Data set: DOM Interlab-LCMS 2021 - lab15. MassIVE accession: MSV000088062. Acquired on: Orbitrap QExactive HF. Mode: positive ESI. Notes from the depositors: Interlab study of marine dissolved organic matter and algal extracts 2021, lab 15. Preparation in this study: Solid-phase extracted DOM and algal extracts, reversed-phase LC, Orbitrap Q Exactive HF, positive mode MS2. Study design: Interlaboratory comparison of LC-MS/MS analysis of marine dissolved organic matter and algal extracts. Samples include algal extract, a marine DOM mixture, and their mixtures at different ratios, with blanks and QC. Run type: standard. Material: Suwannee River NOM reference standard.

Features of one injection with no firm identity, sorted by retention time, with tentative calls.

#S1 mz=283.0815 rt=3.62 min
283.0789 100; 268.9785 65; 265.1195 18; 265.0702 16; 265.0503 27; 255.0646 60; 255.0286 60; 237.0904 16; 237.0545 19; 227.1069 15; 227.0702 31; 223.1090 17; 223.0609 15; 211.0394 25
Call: Best ion formula, uncertain: C13H15O7+. This ion alone may not settle the call.

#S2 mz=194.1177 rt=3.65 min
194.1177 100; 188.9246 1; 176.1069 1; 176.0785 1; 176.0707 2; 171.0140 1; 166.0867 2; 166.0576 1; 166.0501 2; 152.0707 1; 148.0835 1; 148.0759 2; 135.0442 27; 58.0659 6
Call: Tentatively (4-carboxyphenyl)methyl-trimethylazanium, C[N+](C)(C)Cc1ccc(C(=O)O)cc1 or a related isomer (C11H16NO2, [M]+). (p = 0.51).
Ranked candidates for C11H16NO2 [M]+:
  (4-carboxyphenyl)methyl-trimethylazanium, C[N+](C)(C)Cc1ccc(C(=O)O)cc1: 0.33
  (3-carboxyphenyl)methyl-trimethylazanium, C[N+](C)(C)Cc1cccc(C(=O)O)c1: 0.06
  other: 0.61
Annotated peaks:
  58.0659 C3H8N+ loss of C8H8O2
  135.0442 C8H7O2+ loss of C3H9N
  148.0759 C9H10NO+ loss of C2H6O
  166.0867 C9H12NO2+ loss of C2H4
  176.1069 C11H14NO+ loss of H2O
  194.1177 C11H16NO2+ (precursor)

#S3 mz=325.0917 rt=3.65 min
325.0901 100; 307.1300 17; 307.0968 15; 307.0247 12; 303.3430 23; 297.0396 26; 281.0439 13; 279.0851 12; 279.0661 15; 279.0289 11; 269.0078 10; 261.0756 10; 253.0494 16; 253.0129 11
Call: Losses from the precursor: CH2O2 + H2O to 261.0756.

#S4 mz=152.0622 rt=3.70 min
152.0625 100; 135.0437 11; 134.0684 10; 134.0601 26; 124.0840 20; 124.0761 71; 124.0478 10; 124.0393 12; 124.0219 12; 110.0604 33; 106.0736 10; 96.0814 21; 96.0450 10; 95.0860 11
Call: Not annotated.

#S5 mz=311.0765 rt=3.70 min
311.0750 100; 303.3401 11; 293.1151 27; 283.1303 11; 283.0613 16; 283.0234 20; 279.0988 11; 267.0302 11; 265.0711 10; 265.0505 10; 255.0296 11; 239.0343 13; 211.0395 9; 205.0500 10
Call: Losses from the precursor: CH2O2 to 265.0711.

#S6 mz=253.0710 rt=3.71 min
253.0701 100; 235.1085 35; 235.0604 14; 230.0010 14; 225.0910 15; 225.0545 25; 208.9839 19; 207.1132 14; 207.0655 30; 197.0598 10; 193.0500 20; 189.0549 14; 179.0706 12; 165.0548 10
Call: Losses from the precursor: H2O to 235.0604, CH2O2 to 207.0655, C2H4O2 to 193.0500, CH2O2 + H2O to 189.0549.

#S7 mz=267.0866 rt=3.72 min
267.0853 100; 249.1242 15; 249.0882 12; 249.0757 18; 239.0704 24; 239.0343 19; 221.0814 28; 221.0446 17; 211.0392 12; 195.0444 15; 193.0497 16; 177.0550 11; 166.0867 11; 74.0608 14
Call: Losses from the precursor: CH2O2 to 221.0814, C2H6O to 221.0446. Low-mass fragments fit 74.0608 C3H8NO+.

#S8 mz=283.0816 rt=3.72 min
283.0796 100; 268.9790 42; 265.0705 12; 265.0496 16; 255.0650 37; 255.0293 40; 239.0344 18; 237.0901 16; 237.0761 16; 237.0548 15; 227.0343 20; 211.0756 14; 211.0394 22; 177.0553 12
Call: Losses from the precursor: CH2O2 to 237.0761.

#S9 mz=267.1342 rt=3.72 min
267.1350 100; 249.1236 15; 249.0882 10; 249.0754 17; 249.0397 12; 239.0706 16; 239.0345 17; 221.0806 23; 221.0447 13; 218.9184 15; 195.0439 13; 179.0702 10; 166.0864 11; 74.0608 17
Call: Best ion formula, uncertain: C13H19N2O4+.

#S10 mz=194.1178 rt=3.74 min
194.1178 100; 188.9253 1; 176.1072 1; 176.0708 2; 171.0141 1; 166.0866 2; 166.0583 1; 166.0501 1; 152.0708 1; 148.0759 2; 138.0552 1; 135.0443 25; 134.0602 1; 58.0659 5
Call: Tentatively (4-carboxyphenyl)methyl-trimethylazanium, C[N+](C)(C)Cc1ccc(C(=O)O)cc1 or a related isomer (C11H16NO2, [M]+). (p = 0.51).
Ranked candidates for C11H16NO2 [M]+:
  (4-carboxyphenyl)methyl-trimethylazanium, C[N+](C)(C)Cc1ccc(C(=O)O)cc1: 0.33
  (3-carboxyphenyl)methyl-trimethylazanium, C[N+](C)(C)Cc1cccc(C(=O)O)c1: 0.06
  other: 0.61
Annotated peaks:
  58.0659 C3H8N+ loss of C8H8O2
  135.0443 C8H7O2+ loss of C3H9N
  148.0759 C9H10NO+ loss of C2H6O
  152.0708 C8H10NO2+ loss of C3H6
  166.0866 C9H12NO2+ loss of C2H4
  194.1178 C11H16NO2+ (precursor)

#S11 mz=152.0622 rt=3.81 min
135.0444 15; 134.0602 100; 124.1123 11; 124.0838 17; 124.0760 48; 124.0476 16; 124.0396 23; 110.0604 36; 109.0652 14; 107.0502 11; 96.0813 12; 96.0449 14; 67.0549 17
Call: Unknown.

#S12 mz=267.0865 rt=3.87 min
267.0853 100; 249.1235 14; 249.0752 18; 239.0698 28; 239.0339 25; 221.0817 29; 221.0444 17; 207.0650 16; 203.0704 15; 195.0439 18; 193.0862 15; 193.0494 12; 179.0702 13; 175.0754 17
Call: Losses from the precursor: CH2O2 to 221.0817, CH2O2 + H2O to 203.0704, C2H2O3 to 193.0862.

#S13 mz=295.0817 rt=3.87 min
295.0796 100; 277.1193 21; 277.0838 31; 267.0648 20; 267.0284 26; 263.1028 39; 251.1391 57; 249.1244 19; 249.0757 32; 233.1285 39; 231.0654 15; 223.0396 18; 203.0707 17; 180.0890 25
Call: Best ion formula, uncertain: C14H15O7+.

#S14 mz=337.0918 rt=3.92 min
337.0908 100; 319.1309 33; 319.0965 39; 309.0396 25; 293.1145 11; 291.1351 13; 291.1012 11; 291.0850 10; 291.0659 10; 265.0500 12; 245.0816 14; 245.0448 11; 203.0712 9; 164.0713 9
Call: Best ion formula, uncertain: C16H17O8+.

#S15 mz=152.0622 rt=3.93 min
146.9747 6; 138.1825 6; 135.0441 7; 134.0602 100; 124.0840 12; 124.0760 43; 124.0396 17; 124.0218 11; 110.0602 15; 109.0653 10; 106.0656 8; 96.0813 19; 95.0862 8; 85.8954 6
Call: Unknown.

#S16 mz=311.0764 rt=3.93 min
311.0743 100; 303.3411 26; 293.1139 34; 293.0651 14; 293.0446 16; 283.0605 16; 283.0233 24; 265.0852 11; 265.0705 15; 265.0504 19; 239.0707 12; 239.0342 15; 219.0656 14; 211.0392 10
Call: Unknown.

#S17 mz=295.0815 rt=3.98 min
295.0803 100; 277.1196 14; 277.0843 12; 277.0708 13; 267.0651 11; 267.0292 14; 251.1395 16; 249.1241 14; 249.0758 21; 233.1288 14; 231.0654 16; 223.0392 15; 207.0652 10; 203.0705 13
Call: Losses from the precursor: CH2O2 + H2O to 231.0654.

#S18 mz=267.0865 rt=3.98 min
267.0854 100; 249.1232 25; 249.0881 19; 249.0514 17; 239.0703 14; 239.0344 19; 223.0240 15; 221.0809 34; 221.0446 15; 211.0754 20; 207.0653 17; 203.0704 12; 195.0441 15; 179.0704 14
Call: Losses from the precursor: CH2O2 to 221.0809, C2H6O to 221.0446, C2H4O2 to 207.0653, CH2O2 + H2O to 203.0704.

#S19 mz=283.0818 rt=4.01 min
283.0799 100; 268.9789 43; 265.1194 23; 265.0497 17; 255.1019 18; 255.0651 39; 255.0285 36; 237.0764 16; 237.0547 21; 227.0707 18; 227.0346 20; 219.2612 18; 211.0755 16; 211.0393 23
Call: Losses from the precursor: CH2O2 to 237.0764.

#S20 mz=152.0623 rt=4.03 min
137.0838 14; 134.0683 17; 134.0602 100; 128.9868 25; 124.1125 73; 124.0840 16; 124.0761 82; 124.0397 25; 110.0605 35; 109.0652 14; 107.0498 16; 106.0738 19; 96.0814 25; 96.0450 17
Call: Unknown.

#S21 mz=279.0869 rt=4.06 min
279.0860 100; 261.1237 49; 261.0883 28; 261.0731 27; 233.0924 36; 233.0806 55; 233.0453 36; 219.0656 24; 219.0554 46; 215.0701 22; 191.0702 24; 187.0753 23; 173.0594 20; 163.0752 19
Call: Losses from the precursor: C2H6O to 233.0453, C2H4O2 to 219.0656.

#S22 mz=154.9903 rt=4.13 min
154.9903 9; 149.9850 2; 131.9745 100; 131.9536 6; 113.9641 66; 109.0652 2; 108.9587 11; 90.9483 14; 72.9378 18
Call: Likely inorganic or metal-containing ion. (p = 0.80)

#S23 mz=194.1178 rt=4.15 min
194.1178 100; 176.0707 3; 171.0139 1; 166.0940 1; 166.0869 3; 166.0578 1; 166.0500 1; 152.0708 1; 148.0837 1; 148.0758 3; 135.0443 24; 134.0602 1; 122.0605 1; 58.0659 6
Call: Tentatively (4-carboxyphenyl)methyl-trimethylazanium, C[N+](C)(C)Cc1ccc(C(=O)O)cc1 or a related isomer (C11H16NO2, [M]+). (p = 0.51).
Ranked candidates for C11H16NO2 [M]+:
  (4-carboxyphenyl)methyl-trimethylazanium, C[N+](C)(C)Cc1ccc(C(=O)O)cc1: 0.33
  (3-carboxyphenyl)methyl-trimethylazanium, C[N+](C)(C)Cc1cccc(C(=O)O)c1: 0.06
  other: 0.61
Annotated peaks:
  58.0659 C3H8N+ loss of C8H8O2
  135.0443 C8H7O2+ loss of C3H9N
  148.0758 C9H10NO+ loss of C2H6O
  152.0708 C8H10NO2+ loss of C3H6
  166.0869 C9H12NO2+ loss of C2H4
  194.1178 C11H16NO2+ (precursor)

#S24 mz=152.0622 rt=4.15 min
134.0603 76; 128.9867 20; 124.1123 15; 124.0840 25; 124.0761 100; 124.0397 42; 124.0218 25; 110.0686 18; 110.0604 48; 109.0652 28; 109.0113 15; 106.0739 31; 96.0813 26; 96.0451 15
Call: Not annotated.

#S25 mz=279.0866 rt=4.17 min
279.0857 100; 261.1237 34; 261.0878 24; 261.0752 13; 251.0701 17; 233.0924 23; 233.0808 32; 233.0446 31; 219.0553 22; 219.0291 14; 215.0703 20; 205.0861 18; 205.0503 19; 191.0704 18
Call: Losses from the precursor: C2H6O to 233.0446, C2H2O3 to 205.0861.

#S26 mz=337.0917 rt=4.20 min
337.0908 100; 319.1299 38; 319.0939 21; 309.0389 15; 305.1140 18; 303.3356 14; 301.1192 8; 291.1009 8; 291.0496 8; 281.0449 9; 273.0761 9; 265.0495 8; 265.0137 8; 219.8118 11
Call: Losses from the precursor: CH2O2 + H2O to 273.0761.

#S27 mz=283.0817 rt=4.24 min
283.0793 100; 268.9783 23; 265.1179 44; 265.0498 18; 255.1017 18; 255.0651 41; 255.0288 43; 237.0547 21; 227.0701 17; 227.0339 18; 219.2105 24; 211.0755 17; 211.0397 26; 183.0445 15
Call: Not annotated.

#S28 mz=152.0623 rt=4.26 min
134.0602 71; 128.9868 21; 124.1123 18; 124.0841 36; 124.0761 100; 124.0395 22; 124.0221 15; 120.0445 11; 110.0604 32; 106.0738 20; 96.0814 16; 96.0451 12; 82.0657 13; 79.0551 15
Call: Not annotated.

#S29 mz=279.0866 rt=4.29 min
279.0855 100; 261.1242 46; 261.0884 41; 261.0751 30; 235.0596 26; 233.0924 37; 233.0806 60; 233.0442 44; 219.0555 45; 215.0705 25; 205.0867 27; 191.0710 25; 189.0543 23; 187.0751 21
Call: Losses from the precursor: CH2O2 + H2O to 215.0705, C2H2O3 to 205.0867.
